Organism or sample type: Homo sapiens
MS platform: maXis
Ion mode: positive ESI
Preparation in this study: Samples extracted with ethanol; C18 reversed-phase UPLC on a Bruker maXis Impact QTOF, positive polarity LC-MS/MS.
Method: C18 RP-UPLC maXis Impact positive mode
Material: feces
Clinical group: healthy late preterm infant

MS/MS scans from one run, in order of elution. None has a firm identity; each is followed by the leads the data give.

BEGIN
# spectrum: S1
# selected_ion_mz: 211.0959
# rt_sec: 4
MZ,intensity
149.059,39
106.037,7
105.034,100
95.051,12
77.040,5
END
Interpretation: Fragment formulas: 149.059 C9H9O2+, 105.034 C7H5O+. Likely 2-(2-Hydroxyethoxy)ethyl benzoate, O=C(OCCOCCO)c1ccccc1 (C11H14O4, [M+H]+). Class: Benzene and substituted derivatives. Confidence 0.75.
Chance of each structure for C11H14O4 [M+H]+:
2-(2-Hydroxyethoxy)ethyl benzoate, O=C(OCCOCCO)c1ccccc1 (75%)
none of these (25%)

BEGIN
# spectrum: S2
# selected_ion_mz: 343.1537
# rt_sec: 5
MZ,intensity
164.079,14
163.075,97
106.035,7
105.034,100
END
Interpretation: Main product ions: 163.075 C10H11O2+, 105.034 C7H5O+. Tentatively Di(propylene glycol) dibenzoate, CC(COCC(C)OC(=O)c1ccccc1)OC(=O)c1ccccc1 (C20H22O5, [M+H]+). Class: Benzene and substituted derivatives. Confidence 0.61.
Chance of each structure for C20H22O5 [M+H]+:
Di(propylene glycol) dibenzoate, CC(COCC(C)OC(=O)c1ccccc1)OC(=O)c1ccccc1 (61%)
2-(2-benzoyloxypropoxy)propyl benzoate, CC(COC(=O)c1ccccc1)OCC(C)OC(=O)c1ccccc1 (11%)
3-(3-benzoyloxypropoxy)propyl benzoate, O=C(OCCCOCCCOC(=O)c1ccccc1)c1ccccc1 (10%)
2-(1-benzoyloxypropan-2-yloxy)propyl benzoate, CC(COC(=O)c1ccccc1)OC(C)COC(=O)c1ccccc1 (9%)
none of these (9%)

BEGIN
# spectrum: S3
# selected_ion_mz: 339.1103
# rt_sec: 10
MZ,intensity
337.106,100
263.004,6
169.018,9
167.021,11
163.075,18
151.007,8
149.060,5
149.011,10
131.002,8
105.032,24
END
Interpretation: Tentatively Diethylene glycol dibenzoate, O=C(OCCOCCOC(=O)c1ccccc1)c1ccccc1 (C18H18O5, [M+Na]+). What was isolated is the M+2 isotope of that ion. Confidence 0.60.

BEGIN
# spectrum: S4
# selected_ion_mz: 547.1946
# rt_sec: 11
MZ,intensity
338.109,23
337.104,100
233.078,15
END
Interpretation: Ranked ion formulas (unconfirmed): C24H36O12P+ (score 0.11, explains 100%); C26H31N2O11+ (score 0.09, explains 100%). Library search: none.

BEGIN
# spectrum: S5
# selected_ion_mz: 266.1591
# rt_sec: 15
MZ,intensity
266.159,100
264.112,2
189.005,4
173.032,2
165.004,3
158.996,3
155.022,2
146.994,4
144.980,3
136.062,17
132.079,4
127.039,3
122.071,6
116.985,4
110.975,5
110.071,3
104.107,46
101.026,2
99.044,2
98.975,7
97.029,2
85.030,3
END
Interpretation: Losses from the precursor: C6H10O5 to 104.107. Fragments: 136.062 C4H10NO4+, 132.079 C9H10N+, 127.039 C6H7O3+, 104.107 C5H14NO+. Tentatively C[N+](C)(C)CCOC1OC(CO)C(O)C(O)C1O or a related isomer (C11H24NO6, [M]+). Confidence 0.56.
Chance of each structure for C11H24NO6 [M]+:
C[N+](C)(C)CCOC1OC(CO)C(O)C(O)C1O (56%)
none of these (44%)

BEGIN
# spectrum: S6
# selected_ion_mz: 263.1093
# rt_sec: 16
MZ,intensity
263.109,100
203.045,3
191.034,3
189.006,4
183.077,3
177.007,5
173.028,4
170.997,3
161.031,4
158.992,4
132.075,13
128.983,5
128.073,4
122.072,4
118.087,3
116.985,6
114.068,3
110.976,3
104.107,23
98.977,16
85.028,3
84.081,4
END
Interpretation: Likely Anserine, Cn1cncc1CC(NC(=O)CCN)C(=O)O (C10H16N4O3, [M+Na]+). Another ion of the same compound would help confirm this. Confidence 0.77.

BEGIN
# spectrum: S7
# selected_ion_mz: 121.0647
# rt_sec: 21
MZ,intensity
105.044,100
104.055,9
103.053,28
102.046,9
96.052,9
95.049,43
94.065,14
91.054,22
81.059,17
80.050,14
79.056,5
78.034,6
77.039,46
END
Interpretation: Losses from the precursor: H2O to 103.053, CH2O to 91.054. Ion formula C8H9O+; adduct and structure open. Much of the strong signal is not assigned to this ion.

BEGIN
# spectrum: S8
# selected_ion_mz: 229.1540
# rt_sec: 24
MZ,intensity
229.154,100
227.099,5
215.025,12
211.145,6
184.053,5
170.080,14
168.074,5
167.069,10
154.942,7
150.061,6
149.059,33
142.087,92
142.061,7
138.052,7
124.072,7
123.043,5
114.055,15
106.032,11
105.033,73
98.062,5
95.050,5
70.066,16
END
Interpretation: Losses from the precursor: C3H9N to 170.080. Ion formula C11H21N2O3+; adduct and structure open. This scan alone may not settle the call. Confidence 0.97.
Chance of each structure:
Tmap, CC(C(=O)N1CCCC1C(=O)[O-])[N+](C)(C)C as [M]+ (30%)
C[N+](C)(C)CCC(=O)N1CCCC1C(=O)O as [M]+ (in silico) (3%)
none of these (67%)

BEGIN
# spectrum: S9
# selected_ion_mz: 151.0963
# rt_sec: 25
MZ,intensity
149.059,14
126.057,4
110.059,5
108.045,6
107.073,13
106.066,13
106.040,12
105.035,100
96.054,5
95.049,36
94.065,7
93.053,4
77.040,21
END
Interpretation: Ion formula C6H15O4+; adduct and structure open. Much of the strong signal is not assigned to this ion.

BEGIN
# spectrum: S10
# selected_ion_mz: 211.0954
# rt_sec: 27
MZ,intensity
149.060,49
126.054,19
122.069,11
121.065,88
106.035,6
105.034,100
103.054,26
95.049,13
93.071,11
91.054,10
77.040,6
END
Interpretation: C11H15O4+; most likely C11H14O4 as [M+H]+. No structure assigned. This scan alone may not settle the call. Confidence 0.74.
Chance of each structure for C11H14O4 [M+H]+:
2-(2-Hydroxyethoxy)ethyl benzoate, O=C(OCCOCCO)c1ccccc1 (19%)
none of these (81%)

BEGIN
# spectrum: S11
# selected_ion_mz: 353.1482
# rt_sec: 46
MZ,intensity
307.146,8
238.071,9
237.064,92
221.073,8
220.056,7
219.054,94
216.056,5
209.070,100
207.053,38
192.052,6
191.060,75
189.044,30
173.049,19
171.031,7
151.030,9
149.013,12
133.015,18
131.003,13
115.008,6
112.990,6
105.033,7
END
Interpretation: Ranked ion formulas (unconfirmed): C12H25N4O6S+ (score 0.09, explains 100%). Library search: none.

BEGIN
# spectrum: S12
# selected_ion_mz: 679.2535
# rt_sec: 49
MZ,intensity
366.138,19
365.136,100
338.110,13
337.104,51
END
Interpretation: Ranked ion formulas (unconfirmed): C40H39O10+ (score 0.15, explains 97%). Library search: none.

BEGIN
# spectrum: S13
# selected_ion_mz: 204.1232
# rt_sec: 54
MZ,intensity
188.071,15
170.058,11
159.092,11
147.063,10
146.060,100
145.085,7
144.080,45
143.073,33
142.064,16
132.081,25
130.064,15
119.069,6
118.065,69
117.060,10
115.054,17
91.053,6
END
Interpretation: Ion formula probably C9H18NO4+. Another ion of the same compound would help confirm this. Much of the strong signal is not assigned to this ion.

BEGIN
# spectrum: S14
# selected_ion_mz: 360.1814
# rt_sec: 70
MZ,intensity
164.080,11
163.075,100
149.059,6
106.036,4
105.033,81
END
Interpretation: Fragment formulas: 163.075 C10H11O2+, 149.059 C9H9O2+, 105.033 C7H5O+. Tentatively Di(propylene glycol) dibenzoate, CC(COCC(C)OC(=O)c1ccccc1)OC(=O)c1ccccc1 (C20H22O5, [M+NH4]+). Class: Benzene and substituted derivatives. Confidence 0.63.
Chance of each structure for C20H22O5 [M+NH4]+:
Di(propylene glycol) dibenzoate, CC(COCC(C)OC(=O)c1ccccc1)OC(=O)c1ccccc1 (63%)
2-(2-benzoyloxypropoxy)propyl benzoate, CC(COC(=O)c1ccccc1)OCC(C)OC(=O)c1ccccc1 (14%)
2-(1-benzoyloxypropan-2-yloxy)propyl benzoate, CC(COC(=O)c1ccccc1)OC(C)COC(=O)c1ccccc1 (6%)
3-(3-benzoyloxypropoxy)propyl benzoate, O=C(OCCCOCCCOC(=O)c1ccccc1)c1ccccc1 (4%)
none of these (13%)

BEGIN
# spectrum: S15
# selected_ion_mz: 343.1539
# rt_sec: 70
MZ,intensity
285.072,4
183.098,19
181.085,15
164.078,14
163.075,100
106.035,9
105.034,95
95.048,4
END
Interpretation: Main product ions: 181.085 C10H13O3+, 163.075 C10H11O2+, 105.034 C7H5O+, 95.048 C6H7O+. Tentatively Di(propylene glycol) dibenzoate, CC(COCC(C)OC(=O)c1ccccc1)OC(=O)c1ccccc1 (C20H22O5, [M+H]+). Class: Benzene and substituted derivatives. Confidence 0.59.
Chance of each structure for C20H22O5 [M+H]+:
Di(propylene glycol) dibenzoate, CC(COCC(C)OC(=O)c1ccccc1)OC(=O)c1ccccc1 (59%)
2-(2-benzoyloxypropoxy)propyl benzoate, CC(COC(=O)c1ccccc1)OCC(C)OC(=O)c1ccccc1 (11%)
3-(3-benzoyloxypropoxy)propyl benzoate, O=C(OCCCOCCCOC(=O)c1ccccc1)c1ccccc1 (10%)
2-(1-benzoyloxypropan-2-yloxy)propyl benzoate, CC(COC(=O)c1ccccc1)OC(C)COC(=O)c1ccccc1 (9%)
none of these (11%)

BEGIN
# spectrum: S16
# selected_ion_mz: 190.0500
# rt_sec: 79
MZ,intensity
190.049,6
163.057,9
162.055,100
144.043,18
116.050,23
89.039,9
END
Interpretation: Losses from the precursor: CO to 162.055, CH2O2 to 144.043, C2H2O3 to 116.050. Main product ions: 162.055 C9H8NO2+, 116.050 C8H6N+. Likely Kynurenic acid, O=C(O)c1cc(=O)c2ccccc2[nH]1 (C10H7NO3, [M+H]+). Class: Quinolines and derivatives. Confidence 0.79.
Chance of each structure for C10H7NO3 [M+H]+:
Kynurenic acid, O=C(O)c1cc(=O)c2ccccc2[nH]1 (79%)
8-hydroxy-2-quinolinecarboxylic acid, O=C(O)c1ccc2cccc(O)c2n1 (5%)
none of these (16%)

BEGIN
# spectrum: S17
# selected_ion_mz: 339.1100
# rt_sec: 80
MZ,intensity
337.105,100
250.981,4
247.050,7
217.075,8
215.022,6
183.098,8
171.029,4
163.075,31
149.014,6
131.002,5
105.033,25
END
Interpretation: Tentatively Diethylene glycol dibenzoate, O=C(OCCOCCOC(=O)c1ccccc1)c1ccccc1 (C18H18O5, [M+Na]+). What was isolated is the M+2 isotope of that ion. Confidence 0.51.

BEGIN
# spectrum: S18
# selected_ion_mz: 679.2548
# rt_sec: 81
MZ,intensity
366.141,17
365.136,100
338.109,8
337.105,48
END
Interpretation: Ranked ion formulas (unconfirmed): C33H43O15+ (score 0.13, explains 100%). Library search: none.

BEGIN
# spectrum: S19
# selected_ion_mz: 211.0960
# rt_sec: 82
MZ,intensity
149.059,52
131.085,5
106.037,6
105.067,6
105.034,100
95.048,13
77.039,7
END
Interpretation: Likely 2-(2-Hydroxyethoxy)ethyl benzoate, O=C(OCCOCCO)c1ccccc1 (C11H14O4, [M+H]+). Class: Benzene and substituted derivatives. Confidence 0.73.
Chance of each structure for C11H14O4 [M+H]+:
2-(2-Hydroxyethoxy)ethyl benzoate, O=C(OCCOCCO)c1ccccc1 (73%)
none of these (27%)

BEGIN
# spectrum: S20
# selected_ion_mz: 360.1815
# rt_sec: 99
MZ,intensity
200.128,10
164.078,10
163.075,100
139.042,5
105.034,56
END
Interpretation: Main product ions: 200.128 C10H18NO3+, 163.075 C10H11O2+, 105.034 C7H5O+. Tentatively Di(propylene glycol) dibenzoate, CC(COCC(C)OC(=O)c1ccccc1)OC(=O)c1ccccc1 (C20H22O5, [M+NH4]+). Class: Benzene and substituted derivatives. Confidence 0.63.
Chance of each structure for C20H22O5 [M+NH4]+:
Di(propylene glycol) dibenzoate, CC(COCC(C)OC(=O)c1ccccc1)OC(=O)c1ccccc1 (63%)
2-(2-benzoyloxypropoxy)propyl benzoate, CC(COC(=O)c1ccccc1)OCC(C)OC(=O)c1ccccc1 (14%)
2-(1-benzoyloxypropan-2-yloxy)propyl benzoate, CC(COC(=O)c1ccccc1)OC(C)COC(=O)c1ccccc1 (6%)
3-(3-benzoyloxypropoxy)propyl benzoate, O=C(OCCCOCCCOC(=O)c1ccccc1)c1ccccc1 (4%)
none of these (13%)

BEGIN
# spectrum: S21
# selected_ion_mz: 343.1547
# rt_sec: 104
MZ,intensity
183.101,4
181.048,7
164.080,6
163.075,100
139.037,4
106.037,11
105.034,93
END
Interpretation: Assigned ions: 163.075 C10H11O2+, 105.034 C7H5O+. Tentatively Di(propylene glycol) dibenzoate, CC(COCC(C)OC(=O)c1ccccc1)OC(=O)c1ccccc1 (C20H22O5, [M+H]+). Class: Benzene and substituted derivatives. Confidence 0.60.
Chance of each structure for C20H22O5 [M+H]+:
Di(propylene glycol) dibenzoate, CC(COCC(C)OC(=O)c1ccccc1)OC(=O)c1ccccc1 (60%)
2-(2-benzoyloxypropoxy)propyl benzoate, CC(COC(=O)c1ccccc1)OCC(C)OC(=O)c1ccccc1 (11%)
3-(3-benzoyloxypropoxy)propyl benzoate, O=C(OCCCOCCCOC(=O)c1ccccc1)c1ccccc1 (10%)
2-(1-benzoyloxypropan-2-yloxy)propyl benzoate, CC(COC(=O)c1ccccc1)OC(C)COC(=O)c1ccccc1 (9%)
none of these (10%)

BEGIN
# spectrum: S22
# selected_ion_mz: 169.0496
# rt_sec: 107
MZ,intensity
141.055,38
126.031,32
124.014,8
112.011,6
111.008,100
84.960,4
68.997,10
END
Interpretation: Losses from the precursor: CO to 141.055. Assigned ions: 141.055 C7H9O3+, 111.008 C5H3O3+, 68.997 C3HO2+. Tentatively 2,6-Dimethoxyquinone, COC1=CC(=O)C=C(OC)C1=O (C8H8O4, [M+H]+). Class: Organooxygen compounds. Confidence 0.60.
Chance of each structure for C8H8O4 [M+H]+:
2,6-Dimethoxyquinone, COC1=CC(=O)C=C(OC)C1=O (60%)
2,5-Dimethoxy-1,4-benzoquinone, COC1=CC(=O)C(OC)=CC1=O (14%)
4,5-dimethoxycyclohexa-3,5-diene-1,2-dione, COC1=CC(=O)C(=O)C=C1OC (5%)
3,5-dimethoxycyclohexa-3,5-diene-1,2-dione, COC1=CC(=O)C(=O)C(OC)=C1 (4%)
none of these (17%)
